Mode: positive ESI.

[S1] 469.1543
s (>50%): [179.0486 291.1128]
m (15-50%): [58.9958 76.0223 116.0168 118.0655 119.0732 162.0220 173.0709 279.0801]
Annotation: Fragments with one fitting formula: 173.0709 C10H9N2O+, 118.0655 C8H8N+. tR 172 s.

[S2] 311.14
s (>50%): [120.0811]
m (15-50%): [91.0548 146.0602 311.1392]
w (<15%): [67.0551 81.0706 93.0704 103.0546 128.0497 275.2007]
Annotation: Fragments with one fitting formula: 146.0602 C9H8NO+, 120.0811 C8H10N+, 91.0548 C7H7+. tR 173 s.

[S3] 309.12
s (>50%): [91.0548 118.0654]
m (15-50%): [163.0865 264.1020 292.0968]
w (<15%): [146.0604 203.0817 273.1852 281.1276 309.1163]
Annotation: Fragments with one fitting formula: 163.0865 C9H11N2O+, 118.0654 C8H8N+, 91.0548 C7H7+. tR 176 s.

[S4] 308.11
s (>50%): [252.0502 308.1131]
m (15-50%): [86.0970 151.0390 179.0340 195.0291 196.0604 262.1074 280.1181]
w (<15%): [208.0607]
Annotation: Fragments with one fitting formula: 151.0390 C8H7O3+, 86.0970 C5H12N+. tR 182 s.

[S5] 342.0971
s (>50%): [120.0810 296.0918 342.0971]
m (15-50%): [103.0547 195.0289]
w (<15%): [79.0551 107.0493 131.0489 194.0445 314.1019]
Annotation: Fragments with one fitting formula: 120.0810 C8H10N+, 107.0493 C7H7O+, 103.0547 C8H7+. tR 183 s.

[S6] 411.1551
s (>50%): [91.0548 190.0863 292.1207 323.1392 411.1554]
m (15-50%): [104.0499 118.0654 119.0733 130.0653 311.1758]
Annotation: Fragments with one fitting formula: 130.0653 C9H8N+, 104.0499 C7H6N+, 91.0548 C7H7+. tR 184 s.

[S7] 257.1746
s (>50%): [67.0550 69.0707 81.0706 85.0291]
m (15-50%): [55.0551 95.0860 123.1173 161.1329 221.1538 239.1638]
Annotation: Fragments with one fitting formula: 123.1173 C9H15+, 95.0860 C7H11+, 85.0291 C4H5O2+. tR 185 s.

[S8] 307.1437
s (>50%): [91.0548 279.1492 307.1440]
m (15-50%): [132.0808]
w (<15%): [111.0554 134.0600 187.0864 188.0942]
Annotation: Fragments with one fitting formula: 134.0600 C8H8NO+, 132.0808 C9H10N+, 91.0548 C7H7+. tR 199 s.

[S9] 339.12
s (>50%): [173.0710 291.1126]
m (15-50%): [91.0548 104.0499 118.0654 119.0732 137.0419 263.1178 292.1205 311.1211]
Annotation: Reads as calcium adduct ion (CaC18H23N2S+). Estimated probability 0.53. tR 201 s.

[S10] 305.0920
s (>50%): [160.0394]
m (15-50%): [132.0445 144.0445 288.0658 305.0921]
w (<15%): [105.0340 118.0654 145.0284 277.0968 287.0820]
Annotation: Fragments with one fitting formula: 144.0445 C9H6NO+, 118.0654 C8H8N+. tR 202 s.

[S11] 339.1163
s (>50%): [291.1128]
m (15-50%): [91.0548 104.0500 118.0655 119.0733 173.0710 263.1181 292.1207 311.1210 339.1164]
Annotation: Fragments with one fitting formula: 173.0710 C10H9N2O+, 118.0655 C8H8N+, 91.0548 C7H7+. tR 205 s.

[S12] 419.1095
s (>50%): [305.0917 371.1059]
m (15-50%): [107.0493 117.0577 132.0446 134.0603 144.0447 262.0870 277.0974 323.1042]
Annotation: Fragments with one fitting formula: 107.0493 C7H7O+. tR 208 s.

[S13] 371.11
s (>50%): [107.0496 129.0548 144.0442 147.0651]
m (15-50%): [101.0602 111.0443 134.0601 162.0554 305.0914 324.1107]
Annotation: Fragments with one fitting formula: 134.0601 C8H8NO+, 129.0548 C6H9O3+, 107.0496 C7H7O+. tR 209 s.

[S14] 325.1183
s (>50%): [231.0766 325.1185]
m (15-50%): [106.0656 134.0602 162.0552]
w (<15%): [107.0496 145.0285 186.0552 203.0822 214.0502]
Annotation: Fragments with one fitting formula: 107.0496 C7H7O+, 106.0656 C7H8N+. tR 211 s.

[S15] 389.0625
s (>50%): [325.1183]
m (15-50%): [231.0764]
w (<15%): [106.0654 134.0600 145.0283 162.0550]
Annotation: Fragments with one fitting formula: 134.0600 C8H8NO+, 106.0654 C7H8N+. tR 211 s.

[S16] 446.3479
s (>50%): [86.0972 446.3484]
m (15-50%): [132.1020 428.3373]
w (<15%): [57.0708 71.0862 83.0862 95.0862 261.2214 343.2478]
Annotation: Fragments with one fitting formula: 132.1020 C6H14NO2+. tR 225 s.

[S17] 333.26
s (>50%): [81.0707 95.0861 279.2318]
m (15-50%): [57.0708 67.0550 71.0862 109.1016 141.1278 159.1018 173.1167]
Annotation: Fragments with one fitting formula: 109.1016 C8H13+, 95.0861 C7H11+. tR 230 s.

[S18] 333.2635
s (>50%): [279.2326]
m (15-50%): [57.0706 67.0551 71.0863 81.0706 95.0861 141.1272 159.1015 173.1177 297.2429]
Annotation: Fragments with one fitting formula: 173.1177 C9H17O3+, 159.1015 C8H15O3+, 95.0861 C7H11+. tR 232 s.

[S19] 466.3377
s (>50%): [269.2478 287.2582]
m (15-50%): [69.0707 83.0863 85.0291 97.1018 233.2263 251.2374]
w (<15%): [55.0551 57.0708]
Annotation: Fragments with one fitting formula: 97.1018 C7H13+, 85.0291 C4H5O2+. tR 242 s.

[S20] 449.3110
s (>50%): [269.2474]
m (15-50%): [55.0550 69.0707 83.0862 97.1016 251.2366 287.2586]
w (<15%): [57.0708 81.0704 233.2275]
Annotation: Fragments with one fitting formula: 97.1016 C7H13+, 83.0862 C6H11+. tR 242 s.

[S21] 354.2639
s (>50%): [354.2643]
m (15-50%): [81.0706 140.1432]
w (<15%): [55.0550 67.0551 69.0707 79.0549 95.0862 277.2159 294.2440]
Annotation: Fragments with one fitting formula: 95.0862 C7H11+, 79.0549 C6H7+. tR 251 s.

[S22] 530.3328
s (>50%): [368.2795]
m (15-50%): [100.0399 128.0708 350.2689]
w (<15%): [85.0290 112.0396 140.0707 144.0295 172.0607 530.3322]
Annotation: Fragments with one fitting formula: 128.0708 C6H10NO2+, 112.0396 C5H6NO2+, 100.0399 C4H6NO2+. tR 254 s.

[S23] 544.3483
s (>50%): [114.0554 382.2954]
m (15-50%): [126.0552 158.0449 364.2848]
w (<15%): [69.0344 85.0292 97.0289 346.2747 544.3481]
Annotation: Fragments with one fitting formula: 158.0449 C6H8NO4+, 126.0552 C6H8NO2+, 114.0554 C5H8NO2+. tR 263 s.

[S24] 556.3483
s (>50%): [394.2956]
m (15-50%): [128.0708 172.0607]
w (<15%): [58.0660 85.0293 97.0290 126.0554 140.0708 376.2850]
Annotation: Fragments with one fitting formula: 172.0607 C7H10NO4+, 128.0708 C6H10NO2+, 126.0554 C6H8NO2+. tR 266 s.

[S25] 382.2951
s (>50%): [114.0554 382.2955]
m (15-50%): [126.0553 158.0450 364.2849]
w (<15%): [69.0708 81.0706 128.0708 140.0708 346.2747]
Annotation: Fragments with one fitting formula: 158.0450 C6H8NO4+, 126.0553 C6H8NO2+, 114.0554 C5H8NO2+. tR 268 s.

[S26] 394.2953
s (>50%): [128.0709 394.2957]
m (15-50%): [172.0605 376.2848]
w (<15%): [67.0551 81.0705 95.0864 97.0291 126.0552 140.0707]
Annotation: Fragments with one fitting formula: 140.0707 C7H10NO2+, 128.0709 C6H10NO2+, 126.0552 C6H8NO2+. tR 270 s.

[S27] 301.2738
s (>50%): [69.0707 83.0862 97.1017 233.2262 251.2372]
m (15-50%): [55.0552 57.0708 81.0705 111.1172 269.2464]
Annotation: Fragments with one fitting formula: 111.1172 C8H15+, 97.1017 C7H13+, 83.0862 C6H11+. tR 275 s.

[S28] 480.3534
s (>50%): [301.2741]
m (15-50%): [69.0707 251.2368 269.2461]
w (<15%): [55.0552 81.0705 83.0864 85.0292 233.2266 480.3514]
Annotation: No confident match or formula. tR 275 s.

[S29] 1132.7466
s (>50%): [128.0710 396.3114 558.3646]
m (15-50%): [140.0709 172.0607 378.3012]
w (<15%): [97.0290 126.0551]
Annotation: Fragments with one fitting formula: 172.0607 C7H10NO4+, 140.0709 C7H10NO2+, 128.0710 C6H10NO2+. tR 279 s.

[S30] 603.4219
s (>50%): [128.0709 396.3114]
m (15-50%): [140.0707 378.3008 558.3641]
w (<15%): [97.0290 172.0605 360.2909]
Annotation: Fragments with one fitting formula: 140.0707 C7H10NO2+, 128.0709 C6H10NO2+, 97.0290 C5H5O2+. tR 283 s.

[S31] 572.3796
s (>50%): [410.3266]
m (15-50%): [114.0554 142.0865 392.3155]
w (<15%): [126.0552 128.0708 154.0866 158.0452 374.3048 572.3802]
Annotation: Fragments with one fitting formula: 142.0865 C7H12NO2+, 126.0552 C6H8NO2+, 114.0554 C5H8NO2+. tR 288 s.

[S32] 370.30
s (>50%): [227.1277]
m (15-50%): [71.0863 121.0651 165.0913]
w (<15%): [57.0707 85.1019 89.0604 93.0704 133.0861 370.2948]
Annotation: Fragments with one fitting formula: 121.0651 C8H9O+, 93.0704 C7H9+, 85.1019 C6H13+. tR 298 s.

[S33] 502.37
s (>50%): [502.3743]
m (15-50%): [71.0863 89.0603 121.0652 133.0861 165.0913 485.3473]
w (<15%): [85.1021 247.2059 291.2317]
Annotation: Fragments with one fitting formula: 133.0861 C6H13O3+, 121.0652 C8H9O+, 89.0603 C4H9O2+. tR 299 s.

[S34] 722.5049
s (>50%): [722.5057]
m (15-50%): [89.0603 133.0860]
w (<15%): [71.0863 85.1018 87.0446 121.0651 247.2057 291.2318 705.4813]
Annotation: Fragments with one fitting formula: 133.0860 C6H13O3+, 89.0603 C4H9O2+, 87.0446 C4H7O2+. tR 300 s.

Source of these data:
Sample origin: Epicoccum nigrum
MS platform: Q Exactive Plus
Preparation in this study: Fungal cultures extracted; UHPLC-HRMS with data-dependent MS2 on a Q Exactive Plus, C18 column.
Method: UHPLC-HRMS ddMS2 C18 Q Exactive Plus
Study: environmental fungi dataset 01
Repository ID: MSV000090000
